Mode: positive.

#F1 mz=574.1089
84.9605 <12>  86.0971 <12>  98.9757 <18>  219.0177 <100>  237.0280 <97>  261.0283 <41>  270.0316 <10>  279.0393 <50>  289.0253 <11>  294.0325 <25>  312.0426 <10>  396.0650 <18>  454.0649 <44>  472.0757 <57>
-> Low-mass fragments fit 86.0971 C5H12N+. Eluted at 110 s.

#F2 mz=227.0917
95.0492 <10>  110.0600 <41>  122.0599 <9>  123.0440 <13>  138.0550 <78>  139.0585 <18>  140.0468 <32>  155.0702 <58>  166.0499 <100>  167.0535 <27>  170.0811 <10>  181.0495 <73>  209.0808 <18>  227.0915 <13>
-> Precursor loses H2O to 209.0808, C2H6O to 181.0495. Best ion formula, uncertain: C11H15O5+. Much of the strong signal is not assigned to this ion. Eluted at 111 s.

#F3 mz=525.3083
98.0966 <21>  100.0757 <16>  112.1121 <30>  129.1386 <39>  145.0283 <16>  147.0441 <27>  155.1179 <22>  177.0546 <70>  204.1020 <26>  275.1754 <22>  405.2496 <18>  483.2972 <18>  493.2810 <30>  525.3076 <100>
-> Precursor loses CH4O to 493.2810, C2H2O to 483.2972. Likely formula C29H40N4O5 ([M+H]+, ion C29H41N4O5+). A better scan would help confirm this. Eluted at 111 s.
Candidates for C29H40N4O5 [M+H]+, with the chance of each: 15% COc1cc(C=CC(=O)N(CCCNCCCCNCCCN)C(=O)C=Cc2ccc(O)cc2)ccc1O; 8% COc1cc(C=CC(=O)N2CCCCNCCCNC(c3ccc(O)cc3)CC(=O)NCCC2)ccc1O (in silico); 77% other

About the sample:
Source: Zea mays with Bacillus subtilis
MS platform: Q-Exactive
Preparation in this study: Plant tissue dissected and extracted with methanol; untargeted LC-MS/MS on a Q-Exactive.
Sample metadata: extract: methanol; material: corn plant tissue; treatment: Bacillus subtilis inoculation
Title: Corn-Bacillus Interaction V
